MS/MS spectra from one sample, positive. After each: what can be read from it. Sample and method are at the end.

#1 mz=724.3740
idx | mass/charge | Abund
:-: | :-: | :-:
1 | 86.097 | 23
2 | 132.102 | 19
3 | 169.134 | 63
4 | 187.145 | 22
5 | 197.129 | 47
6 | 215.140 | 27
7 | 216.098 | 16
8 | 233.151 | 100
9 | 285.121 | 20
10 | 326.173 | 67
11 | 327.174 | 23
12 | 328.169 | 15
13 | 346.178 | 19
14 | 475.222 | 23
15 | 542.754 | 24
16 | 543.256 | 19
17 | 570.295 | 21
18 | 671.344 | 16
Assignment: By mass alone: 132.102 C6H14NO2+. Formula: undetermined. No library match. Elutes at 3.9 min.

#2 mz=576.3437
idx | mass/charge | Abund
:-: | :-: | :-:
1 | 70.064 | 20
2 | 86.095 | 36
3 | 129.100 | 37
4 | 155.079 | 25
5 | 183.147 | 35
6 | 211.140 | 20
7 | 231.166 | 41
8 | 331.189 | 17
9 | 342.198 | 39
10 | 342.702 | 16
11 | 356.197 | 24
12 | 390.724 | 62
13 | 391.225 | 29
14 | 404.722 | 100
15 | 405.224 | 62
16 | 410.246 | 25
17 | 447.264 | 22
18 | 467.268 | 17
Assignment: By mass alone: 86.095 C5H12N+, 70.064 C4H8N+. Formula: undetermined. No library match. Elutes at 4.1 min.

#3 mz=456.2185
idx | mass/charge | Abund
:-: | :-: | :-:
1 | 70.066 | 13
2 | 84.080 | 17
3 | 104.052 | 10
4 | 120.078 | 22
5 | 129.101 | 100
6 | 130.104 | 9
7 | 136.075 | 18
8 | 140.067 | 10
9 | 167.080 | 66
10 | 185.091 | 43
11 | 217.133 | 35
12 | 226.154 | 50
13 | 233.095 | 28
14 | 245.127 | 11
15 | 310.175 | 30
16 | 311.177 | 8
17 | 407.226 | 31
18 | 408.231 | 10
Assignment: By mass alone: 136.075 C8H10NO+, 84.080 C5H10N+. Candidate ion formulas, none certain: C17H34N3O11+ (75% of fragment height). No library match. Elutes at 3.4 min.

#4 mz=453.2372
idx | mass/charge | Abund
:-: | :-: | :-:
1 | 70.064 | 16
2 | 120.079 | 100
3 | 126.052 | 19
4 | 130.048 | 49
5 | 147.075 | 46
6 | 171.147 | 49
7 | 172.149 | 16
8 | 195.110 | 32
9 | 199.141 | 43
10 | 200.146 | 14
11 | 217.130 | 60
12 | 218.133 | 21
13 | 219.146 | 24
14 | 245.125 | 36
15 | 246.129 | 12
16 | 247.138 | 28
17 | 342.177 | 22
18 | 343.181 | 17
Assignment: By mass alone: 147.075 C5H11N2O3+. Formula: undetermined. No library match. Elutes at 4.1 min.

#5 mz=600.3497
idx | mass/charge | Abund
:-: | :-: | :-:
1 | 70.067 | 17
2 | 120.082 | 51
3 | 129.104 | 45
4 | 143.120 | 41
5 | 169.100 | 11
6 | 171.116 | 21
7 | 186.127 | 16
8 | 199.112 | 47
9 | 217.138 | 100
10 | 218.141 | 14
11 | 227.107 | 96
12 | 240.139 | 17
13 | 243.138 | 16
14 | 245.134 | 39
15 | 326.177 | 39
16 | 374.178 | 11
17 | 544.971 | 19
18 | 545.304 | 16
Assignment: By mass alone: 171.116 C13H15+, 169.100 C13H13+. Formula: undetermined. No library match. Elutes at 3.7 min.

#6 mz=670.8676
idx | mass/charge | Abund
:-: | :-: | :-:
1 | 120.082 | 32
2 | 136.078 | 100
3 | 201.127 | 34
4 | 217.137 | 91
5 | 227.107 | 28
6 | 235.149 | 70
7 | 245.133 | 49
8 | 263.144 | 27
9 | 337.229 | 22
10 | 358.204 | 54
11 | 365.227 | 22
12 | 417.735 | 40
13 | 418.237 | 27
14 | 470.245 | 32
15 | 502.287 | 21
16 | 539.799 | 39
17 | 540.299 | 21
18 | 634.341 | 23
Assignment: Formula: undetermined. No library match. Elutes at 3.7 min.

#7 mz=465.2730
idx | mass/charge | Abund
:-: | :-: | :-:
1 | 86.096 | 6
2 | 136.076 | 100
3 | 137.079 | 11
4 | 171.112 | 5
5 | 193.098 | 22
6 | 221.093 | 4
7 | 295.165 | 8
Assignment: By mass alone: 171.112 C8H15N2O2+, 136.076 C8H10NO+, 86.096 C5H12N+. Formula: undetermined. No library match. Elutes at 3.4 min.

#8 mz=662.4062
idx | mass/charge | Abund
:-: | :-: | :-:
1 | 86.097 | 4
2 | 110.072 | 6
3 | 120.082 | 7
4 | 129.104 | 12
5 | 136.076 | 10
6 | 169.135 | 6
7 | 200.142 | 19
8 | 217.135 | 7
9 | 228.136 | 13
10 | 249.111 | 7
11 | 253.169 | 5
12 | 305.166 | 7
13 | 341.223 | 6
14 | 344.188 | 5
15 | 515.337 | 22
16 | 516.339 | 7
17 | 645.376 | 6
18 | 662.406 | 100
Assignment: Losses from the precursor: NH3 to 645.376. By mass alone: 86.097 C5H12N+. Formula: undetermined. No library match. Elutes at 3.5 min.

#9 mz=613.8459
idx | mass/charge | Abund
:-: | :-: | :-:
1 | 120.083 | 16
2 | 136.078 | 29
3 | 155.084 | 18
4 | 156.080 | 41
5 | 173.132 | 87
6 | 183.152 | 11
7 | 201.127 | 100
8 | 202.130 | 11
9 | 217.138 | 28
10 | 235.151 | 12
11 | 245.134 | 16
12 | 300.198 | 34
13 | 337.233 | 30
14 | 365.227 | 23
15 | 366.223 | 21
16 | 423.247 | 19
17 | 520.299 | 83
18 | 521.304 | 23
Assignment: By mass alone: 173.132 C13H17+, 156.080 C11H10N+, 155.084 C12H11+. Formula: undetermined. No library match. Elutes at 3.8 min.

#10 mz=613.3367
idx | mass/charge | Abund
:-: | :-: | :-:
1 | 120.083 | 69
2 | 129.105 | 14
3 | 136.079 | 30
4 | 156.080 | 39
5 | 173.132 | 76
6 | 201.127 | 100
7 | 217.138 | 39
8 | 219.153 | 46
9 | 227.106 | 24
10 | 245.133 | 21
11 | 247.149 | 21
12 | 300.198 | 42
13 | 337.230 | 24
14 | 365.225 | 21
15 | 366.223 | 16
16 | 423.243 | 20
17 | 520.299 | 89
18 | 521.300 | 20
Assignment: By mass alone: 173.132 C13H17+, 156.080 C11H10N+. Formula: undetermined. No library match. Elutes at 3.8 min.

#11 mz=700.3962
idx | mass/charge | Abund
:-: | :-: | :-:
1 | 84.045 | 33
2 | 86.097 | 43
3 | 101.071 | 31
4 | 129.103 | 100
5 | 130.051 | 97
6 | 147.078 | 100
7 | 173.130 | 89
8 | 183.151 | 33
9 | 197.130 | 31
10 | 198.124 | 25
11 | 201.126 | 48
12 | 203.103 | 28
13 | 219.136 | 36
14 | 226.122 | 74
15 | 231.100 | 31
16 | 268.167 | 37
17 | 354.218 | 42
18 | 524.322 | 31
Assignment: By mass alone: 101.071 C4H9N2O+, 84.045 C4H6NO+. Formula: undetermined. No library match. Elutes at 3.4 min.

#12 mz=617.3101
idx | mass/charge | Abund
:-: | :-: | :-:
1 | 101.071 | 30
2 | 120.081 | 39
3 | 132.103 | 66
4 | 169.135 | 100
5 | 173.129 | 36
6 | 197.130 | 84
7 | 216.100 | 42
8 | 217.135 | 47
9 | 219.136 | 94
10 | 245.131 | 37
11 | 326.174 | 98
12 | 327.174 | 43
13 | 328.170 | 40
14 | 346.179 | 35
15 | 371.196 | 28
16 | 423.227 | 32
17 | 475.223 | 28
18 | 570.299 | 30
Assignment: By mass alone: 101.071 C4H9N2O+. Formula: undetermined. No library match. Elutes at 3.5 min.

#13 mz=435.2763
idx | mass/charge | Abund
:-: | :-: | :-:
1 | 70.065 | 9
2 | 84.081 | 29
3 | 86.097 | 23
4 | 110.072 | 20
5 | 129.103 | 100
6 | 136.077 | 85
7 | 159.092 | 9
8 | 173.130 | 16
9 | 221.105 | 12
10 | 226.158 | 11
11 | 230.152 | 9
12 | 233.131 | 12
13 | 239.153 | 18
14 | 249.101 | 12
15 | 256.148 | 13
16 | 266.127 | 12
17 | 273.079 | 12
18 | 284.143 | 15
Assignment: By mass alone: 84.081 C5H10N+, 70.065 C4H8N+. Formula: undetermined. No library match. Elutes at 3.5 min.

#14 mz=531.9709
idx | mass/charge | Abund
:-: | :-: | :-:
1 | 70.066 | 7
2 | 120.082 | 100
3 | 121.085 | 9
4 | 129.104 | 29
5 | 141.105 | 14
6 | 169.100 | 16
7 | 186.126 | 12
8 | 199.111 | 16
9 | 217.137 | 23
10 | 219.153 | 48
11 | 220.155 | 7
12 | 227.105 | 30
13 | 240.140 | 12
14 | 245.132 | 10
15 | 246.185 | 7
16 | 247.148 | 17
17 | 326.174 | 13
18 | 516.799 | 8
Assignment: By mass alone: 169.100 C13H13+. Formula: undetermined. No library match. Elutes at 3.9 min.

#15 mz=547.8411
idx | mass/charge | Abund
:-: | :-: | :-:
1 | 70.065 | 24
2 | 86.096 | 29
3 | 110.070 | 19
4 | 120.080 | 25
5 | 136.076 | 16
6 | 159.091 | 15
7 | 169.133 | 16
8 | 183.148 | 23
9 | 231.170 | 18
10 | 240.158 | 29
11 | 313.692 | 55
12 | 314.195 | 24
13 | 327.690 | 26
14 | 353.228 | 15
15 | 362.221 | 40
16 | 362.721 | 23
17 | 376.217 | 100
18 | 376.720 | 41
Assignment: By mass alone: 169.133 C9H17N2O+, 159.091 C10H11N2+, 136.076 C8H10NO+, 110.070 C5H8N3+, 86.096 C5H12N+, 70.065 C4H8N+. Formula: undetermined. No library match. Elutes at 4.1 min.

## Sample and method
Species: Mus musculus
Instrument: impact
Method: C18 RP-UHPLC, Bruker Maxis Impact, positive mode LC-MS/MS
Keywords: GNPS, Metabolomics, mus musculus
Repository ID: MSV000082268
